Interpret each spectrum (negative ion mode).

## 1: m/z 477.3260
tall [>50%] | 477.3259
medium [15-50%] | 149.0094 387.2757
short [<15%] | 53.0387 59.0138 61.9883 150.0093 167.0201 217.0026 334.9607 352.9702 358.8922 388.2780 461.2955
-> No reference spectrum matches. Formula candidates: C25H49O6S- (score 0.17, explains 42%). Small ions: 59.0138 C2H3O2-. Retention 608 s. CE 30.

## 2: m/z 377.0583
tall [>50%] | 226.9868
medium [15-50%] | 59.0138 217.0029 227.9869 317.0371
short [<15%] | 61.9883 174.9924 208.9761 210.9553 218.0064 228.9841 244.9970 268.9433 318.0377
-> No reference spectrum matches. Formula: undetermined. Losses from the precursor: C2H4O2 to 317.0371. Small ions: 59.0138 C2H3O2-. Retention 608 s. CE 30.

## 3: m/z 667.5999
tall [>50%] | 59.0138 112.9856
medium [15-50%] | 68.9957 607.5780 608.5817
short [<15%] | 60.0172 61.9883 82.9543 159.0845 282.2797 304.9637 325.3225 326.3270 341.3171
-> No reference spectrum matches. Formula: undetermined. Losses from the precursor: C2H4O2 to 607.5780. Small ions: 59.0138 C2H3O2-. Retention 606 s. CE 30.

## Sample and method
Organism: Homo sapiens
MS platform: Thermo Q Exactive Orbitrap
This injection: material: blood serum; clinical group: healthy control; treatment: C; chromatography: Reversed phase; ACQUITY UPLC BEH C18 (50 x 2.1 mm, 1.7 µm)
Dataset: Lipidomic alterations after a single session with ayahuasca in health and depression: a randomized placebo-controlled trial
